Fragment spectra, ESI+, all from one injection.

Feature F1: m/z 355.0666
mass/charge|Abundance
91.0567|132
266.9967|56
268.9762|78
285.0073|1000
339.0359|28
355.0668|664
Reads as siloxane background ion. RT = 18.3 min

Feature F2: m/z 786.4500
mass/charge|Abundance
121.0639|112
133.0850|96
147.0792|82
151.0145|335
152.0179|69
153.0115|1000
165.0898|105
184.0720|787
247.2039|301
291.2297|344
Low-mass fragments fit 133.0850 C6H13O3+, 121.0639 C8H9O+. RT = 16.2 min

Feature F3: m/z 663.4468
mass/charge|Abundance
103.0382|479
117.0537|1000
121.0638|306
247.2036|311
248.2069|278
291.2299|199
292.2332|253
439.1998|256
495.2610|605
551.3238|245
Ion formula probably C42H64O4P+. A better scan would help confirm this. RT = 16.8 min

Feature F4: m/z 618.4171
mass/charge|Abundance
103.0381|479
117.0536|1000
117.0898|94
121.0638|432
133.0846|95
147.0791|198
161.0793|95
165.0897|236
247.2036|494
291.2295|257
[M+NH4]+ of C32H56O10; a weak lead is CCCCCCCCCc1ccc(OCCOCCOCCOCCOCCOCCOCCOCC(=O)OC)cc1 or something close to it. RT = 17.3 min.
Possible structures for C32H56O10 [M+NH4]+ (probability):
- 0.35 CCCCCCCCCc1ccc(OCCOCCOCCOCCOCCOCCOCCOCC(=O)OC)cc1
- 0.23 CCCCCCCCCc1ccc(OCCOCCOCCOCCOCCOCCOCCOCCC(=O)O)cc1
- 0.42 not listed
Fragment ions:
- 291.2295 C19H31O2+
- 247.2036 C17H27O+
- 165.0897 C10H13O2+
- 161.0793 C7H13O4+
- 147.0791 C10H11O+
- 133.0846 C6H13O3+
- 121.0638 C8H9O+
- 117.0898 C6H13O2+
- 117.0536 C5H9O3+
- 103.0381 C4H7O3+

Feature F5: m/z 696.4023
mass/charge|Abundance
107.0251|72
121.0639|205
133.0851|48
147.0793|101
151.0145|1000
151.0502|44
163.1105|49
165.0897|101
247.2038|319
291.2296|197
Low-mass fragments fit 121.0639 C8H9O+. Formula candidates: C33H63NO12P+, score 0.36. RT = 16.6 min

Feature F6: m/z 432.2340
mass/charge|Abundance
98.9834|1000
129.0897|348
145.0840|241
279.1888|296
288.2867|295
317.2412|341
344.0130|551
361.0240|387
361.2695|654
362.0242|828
Ion formula probably C24H34NO6+. A better scan would help confirm this. RT = 18.2 min

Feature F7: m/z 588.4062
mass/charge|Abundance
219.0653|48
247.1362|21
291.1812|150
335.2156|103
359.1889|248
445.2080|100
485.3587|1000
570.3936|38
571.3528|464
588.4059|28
Ion formula probably C31H58NO9+. A better scan would help confirm this. RT = 16.4 min

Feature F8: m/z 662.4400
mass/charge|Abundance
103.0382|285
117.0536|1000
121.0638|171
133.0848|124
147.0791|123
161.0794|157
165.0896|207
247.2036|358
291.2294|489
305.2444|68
[M+NH4]+ of C34H60O11; a weak lead is CCCCCCCCCc1ccc(OCCOCCOCCOCCOCCOCCOCCOCCOCC(=O)OC)cc1 or something close to it. Likely class: Phenol ethers. RT = 16.9 min.
Possible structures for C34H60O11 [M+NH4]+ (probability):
- 0.41 CCCCCCCCCc1ccc(OCCOCCOCCOCCOCCOCCOCCOCCOCC(=O)OC)cc1
- 0.17 CCCCCCCCCc1ccc(OCCOCCOCCOCCOCCOCCOCCOCCOCCC(=O)O)cc1
- 0.42 not listed
Fragment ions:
- 305.2444 C20H33O2+
- 291.2294 C19H31O2+
- 247.2036 C17H27O+
- 165.0896 C10H13O2+
- 161.0794 C7H13O4+
- 147.0791 C10H11O+
- 133.0848 C6H13O3+
- 121.0638 C8H9O+
- 117.0536 C5H9O3+
- 103.0382 C4H7O3+

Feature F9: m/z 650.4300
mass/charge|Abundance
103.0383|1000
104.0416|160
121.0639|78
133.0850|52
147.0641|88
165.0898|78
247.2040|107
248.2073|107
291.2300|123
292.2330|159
Low-mass fragments fit 147.0641 C6H11O4+, 133.0850 C6H13O3+, 121.0639 C8H9O+, 103.0383 C4H7O3+. RT = 16.2 min

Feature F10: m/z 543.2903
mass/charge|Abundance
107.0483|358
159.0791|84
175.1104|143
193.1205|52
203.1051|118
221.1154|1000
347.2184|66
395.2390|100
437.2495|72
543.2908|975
Formula candidates: C31H43O8+, score 0.85. Assuming C31H43O8+: fragments: 437.2495 C24H37O7+, 395.2390 C22H35O6+, 347.2184 C21H31O4+, 221.1154 C13H17O3+, 203.1051 C13H15O2+, 193.1205 C12H17O2+, 175.1104 C12H15O+, 159.0791 C11H11O+, 107.0483 C7H7O+. RT = 17.6 min

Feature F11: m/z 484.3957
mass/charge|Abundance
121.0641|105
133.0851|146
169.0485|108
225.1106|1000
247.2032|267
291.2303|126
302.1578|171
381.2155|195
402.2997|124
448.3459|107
Ion formula probably C28H54NO5+. RT = 16.6 min.
Possible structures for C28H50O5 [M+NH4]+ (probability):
- 0.10 CCCCCCCCCc1ccc(OCCOCCOCCOCCOCC(C)CC)cc1
- 0.08 CCCCCCCCCc1ccc(OCCOCCOCCOCCOCCCCC)cc1
- 0.82 not listed
Fragment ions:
- 247.2032 C17H27O+
- 225.1106 C12H17O4+
- 169.0485 C8H9O4+
- 121.0641 C8H9O+

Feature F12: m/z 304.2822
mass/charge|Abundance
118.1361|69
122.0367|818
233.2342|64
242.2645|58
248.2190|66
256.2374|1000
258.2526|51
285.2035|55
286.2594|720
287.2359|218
Ion formula C17H38NO3+; adduct and structure open. A better scan would help confirm this. RT = 17.1 min

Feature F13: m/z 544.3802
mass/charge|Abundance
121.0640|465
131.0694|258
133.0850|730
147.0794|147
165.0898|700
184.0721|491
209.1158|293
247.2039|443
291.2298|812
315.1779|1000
Formula candidates: C29H54NO8+, score 0.78. Assuming C29H54NO8+: fragment formulas: 315.1779 C16H27O6+, 291.2298 C19H31O2+, 247.2039 C17H27O+, 209.1158 C12H17O3+, 165.0898 C10H13O2+, 147.0794 C10H11O+, 131.0694 C6H11O3+, 121.0640 C8H9O+. RT = 16.8 min

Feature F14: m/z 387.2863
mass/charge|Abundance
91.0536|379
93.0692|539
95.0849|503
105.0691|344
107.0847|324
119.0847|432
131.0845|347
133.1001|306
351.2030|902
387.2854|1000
Ion formula C25H39O3+; adduct and structure open. RT = 16.3 min.
Fragment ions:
- 387.2854 C25H39O3+ (precursor)
- 133.1001 C10H13+
- 131.0845 C10H11+
- 119.0847 C9H11+
- 107.0847 C8H11+
- 105.0691 C8H9+
- 95.0849 C7H11+
- 93.0692 C7H9+
- 91.0536 C7H7+

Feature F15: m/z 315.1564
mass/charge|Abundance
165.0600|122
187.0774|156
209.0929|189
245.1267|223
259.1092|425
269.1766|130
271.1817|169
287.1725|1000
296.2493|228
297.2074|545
Ion formula probably C19H23O4+. A better scan would help confirm this. RT = 17.7 min

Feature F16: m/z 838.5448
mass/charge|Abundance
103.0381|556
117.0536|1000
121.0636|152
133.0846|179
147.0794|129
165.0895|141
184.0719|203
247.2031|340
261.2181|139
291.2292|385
[M+NH4]+ of C42H76O15; a weak lead is CCCCCCCCCc1ccc(OCCOCCOCCOCCOCCOCCOCCOCCOCCOCCOCCOCCOCC(=O)OC)cc1 or something close to it. RT = 15.9 min.
Possible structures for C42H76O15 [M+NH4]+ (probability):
- 0.38 CCCCCCCCCc1ccc(OCCOCCOCCOCCOCCOCCOCCOCCOCCOCCOCCOCCOCC(=O)OC)cc1
- 0.18 CCCCCCCCCc1ccc(OCCOCCOCCOCCOCCOCCOCCOCCOCCOCCOCCOCCOCCC(=O)O)cc1
- 0.44 not listed
Fragment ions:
- 291.2292 C19H31O2+
- 261.2181 C18H29O+
- 247.2031 C17H27O+
- 184.0719 C9H12O4+•
- 165.0895 C10H13O2+
- 147.0794 C10H11O+
- 133.0846 C6H13O3+
- 121.0636 C8H9O+
- 117.0536 C5H9O3+
- 103.0381 C4H7O3+

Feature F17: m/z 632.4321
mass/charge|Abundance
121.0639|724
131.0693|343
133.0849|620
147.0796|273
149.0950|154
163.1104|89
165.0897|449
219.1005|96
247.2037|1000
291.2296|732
Likely formula C33H58O10 ([M+NH4]+, ion C33H62NO10+). RT = 16.1 min.
Possible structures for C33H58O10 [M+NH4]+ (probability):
- 0.48 CCCCCCCCCc1ccc(OCCOCCOCCOCCOCCOCCOCCOCCC(=O)OC)cc1
- 0.07 CCCCCCCCCc1ccc(OCCOCCOCCOCCOCCOCCOCCOCCOCC=O)cc1
- 0.04 CCCCCCCCCc1ccc(OCCOCCOCCOCCOCCOCCOCCOCCOC(C)=O)cc1
- 0.41 not listed
Fragment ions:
- 291.2296 C19H31O2+
- 247.2037 C17H27O+
- 219.1005 C13H15O3+
- 165.0897 C10H13O2+
- 163.1104 C11H15O+
- 149.0950 C10H13O+
- 147.0796 C10H11O+
- 133.0849 C6H13O3+
- 131.0693 C6H11O3+
- 121.0639 C8H9O+

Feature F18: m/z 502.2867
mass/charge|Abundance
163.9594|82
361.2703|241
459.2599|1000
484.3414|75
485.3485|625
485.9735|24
Ion formula C23H46NNaO7P+; adduct and structure open. A better scan would help confirm this. Much of the strong signal is not assigned to this ion. RT = 18.2 min

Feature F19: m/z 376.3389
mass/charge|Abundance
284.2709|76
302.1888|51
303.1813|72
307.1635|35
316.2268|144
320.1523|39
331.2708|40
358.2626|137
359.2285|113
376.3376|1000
Ion formula C21H46NO4+; adduct and structure open. A better scan would help confirm this. RT = 17.1 min

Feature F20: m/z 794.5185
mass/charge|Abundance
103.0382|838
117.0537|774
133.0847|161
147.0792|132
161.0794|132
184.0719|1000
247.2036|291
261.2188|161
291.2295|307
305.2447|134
Low-mass fragments fit 133.0847 C6H13O3+, 117.0537 C5H9O3+, 103.0382 C4H7O3+. Possible markers: 133.0847 (polyethylene glycol unit). RT = 16.2 min

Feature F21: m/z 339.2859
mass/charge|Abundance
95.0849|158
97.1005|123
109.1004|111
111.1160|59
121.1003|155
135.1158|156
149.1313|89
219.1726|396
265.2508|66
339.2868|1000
Ion formula C21H39O3+; adduct and structure open. RT = 18.2 min.
Fragment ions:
- 339.2868 C21H39O3+ (precursor)
- 265.2508 C18H33O+ (loss of C3H6O2)
- 149.1313 C11H17+
- 135.1158 C10H15+
- 121.1003 C9H13+
- 111.1160 C8H15+
- 109.1004 C8H13+
- 97.1005 C7H13+
- 95.0849 C7H11+

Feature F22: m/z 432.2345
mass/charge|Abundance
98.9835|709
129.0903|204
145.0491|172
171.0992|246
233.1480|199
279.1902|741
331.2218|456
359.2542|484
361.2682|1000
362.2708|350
Ion formula probably C24H34NO6+. A better scan would help confirm this. RT = 17.1 min

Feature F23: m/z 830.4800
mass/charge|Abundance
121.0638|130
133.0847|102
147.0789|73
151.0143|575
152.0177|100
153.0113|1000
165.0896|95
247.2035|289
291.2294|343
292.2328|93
Low-mass fragments fit 133.0847 C6H13O3+, 121.0638 C8H9O+. RT = 16.0 min

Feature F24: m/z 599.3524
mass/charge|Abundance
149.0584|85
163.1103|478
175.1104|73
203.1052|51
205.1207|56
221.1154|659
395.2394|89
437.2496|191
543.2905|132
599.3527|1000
Precursor loses C4H8 to 543.2905. Formula candidates: C35H51O8+, score 0.76. The first would be C35H50O8 as [M+H]+. Assuming C35H51O8+: assigned ions: 543.2905 C31H43O8+, 437.2496 C24H37O7+, 395.2394 C22H35O6+, 221.1154 C13H17O3+, 205.1207 C13H17O2+, 203.1052 C13H15O2+, 175.1104 C12H15O+, 163.1103 C11H15O+, 149.0584 C9H9O2+. RT = 17.6 min

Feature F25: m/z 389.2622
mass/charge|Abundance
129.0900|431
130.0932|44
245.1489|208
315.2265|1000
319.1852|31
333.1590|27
Low-mass fragments fit 129.0900 C7H13O2+. RT = 18.2 min

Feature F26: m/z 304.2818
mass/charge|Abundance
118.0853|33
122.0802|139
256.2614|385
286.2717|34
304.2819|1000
[M+H]+ of C17H37NO3; a weak lead is N,N-bis(2-hydroxyethyl)tridecan-1-amine oxide, CCCCCCCCCCCCC[N+]([O-])(CCO)CCO or something close to it. Likely class: Organonitrogen compounds. RT = 18.2 min.
Possible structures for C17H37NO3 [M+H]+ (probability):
- 0.40 N,N-bis(2-hydroxyethyl)tridecan-1-amine oxide, CCCCCCCCCCCCC[N+]([O-])(CCO)CCO
- 0.60 not listed
Fragment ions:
- 304.2819 C17H38NO3+ (precursor)
- 286.2717 C17H36NO2+ (loss of H2O)
- 256.2614 C16H34NO+ (loss of CH4O2)
- 122.0802 C4H12NO3+
- 118.0853 C5H12NO2+

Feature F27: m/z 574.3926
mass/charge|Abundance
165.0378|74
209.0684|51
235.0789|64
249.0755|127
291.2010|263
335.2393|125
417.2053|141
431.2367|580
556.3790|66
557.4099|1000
Ion formula C30H56NO9+; adduct and structure open. A better scan would help confirm this. Much of the strong signal is not assigned to this ion. RT = 17.7 min

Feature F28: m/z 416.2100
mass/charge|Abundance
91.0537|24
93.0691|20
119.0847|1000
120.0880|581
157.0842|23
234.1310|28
Ion formula C24H31O6+; adduct and structure open. The selected precursor is its M+1 isotope peak. RT = 16.8 min

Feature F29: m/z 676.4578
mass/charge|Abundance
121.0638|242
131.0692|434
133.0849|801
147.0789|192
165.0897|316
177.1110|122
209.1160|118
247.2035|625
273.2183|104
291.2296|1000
[M+NH4]+ of C35H62O11; a weak lead is CCCCCCCCCc1ccc(OCCOCCOCCOCCOCCOCCOCCOCCOCCOCC=O)cc1 or something close to it. Likely class: Phenol ethers. RT = 15.9 min.
Possible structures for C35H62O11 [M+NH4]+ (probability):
- 0.30 CCCCCCCCCc1ccc(OCCOCCOCCOCCOCCOCCOCCOCCOCCC(=O)OC)cc1
- 0.16 CCCCCCCCCc1ccc(OCCOCCOCCOCCOCCOCCOCCOCCOCCOC(C)=O)cc1
- 0.05 CCCCCCCCCc1ccc(OCCOCCOCCOCCOCCOCCOCCOCCOCCOCC=O)cc1
- 0.49 not listed
Fragment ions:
- 291.2296 C19H31O2+
- 273.2183 C19H29O+
- 247.2035 C17H27O+
- 209.1160 C12H17O3+
- 177.1110 C8H17O4+
- 165.0897 C10H13O2+
- 147.0789 C10H11O+
- 133.0849 C6H13O3+
- 131.0692 C6H11O3+
- 121.0638 C8H9O+

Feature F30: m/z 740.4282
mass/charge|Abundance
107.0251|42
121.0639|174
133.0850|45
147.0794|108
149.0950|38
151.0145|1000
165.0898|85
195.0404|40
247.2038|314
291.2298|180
Low-mass fragments fit 121.0639 C8H9O+. Formula candidates: C35H67NO13P+, score 0.24; C40H63NNaO10+, score 0.16. RT = 16.4 min

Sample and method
Source: Homo sapiens
Mass spectrometer: LTQ Orbitrap Velos
Preparation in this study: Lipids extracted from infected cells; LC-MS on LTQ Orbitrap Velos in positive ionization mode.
This injection: material: cells; method: lipidomics, positive ionization, LTQ Orbitrap Velos; time: 24 h post-infection; strain: 2B4; treatment: icSARS-CoV infection; dose: MOI 5
Dataset: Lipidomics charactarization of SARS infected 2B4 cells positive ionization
Tags: proteomics
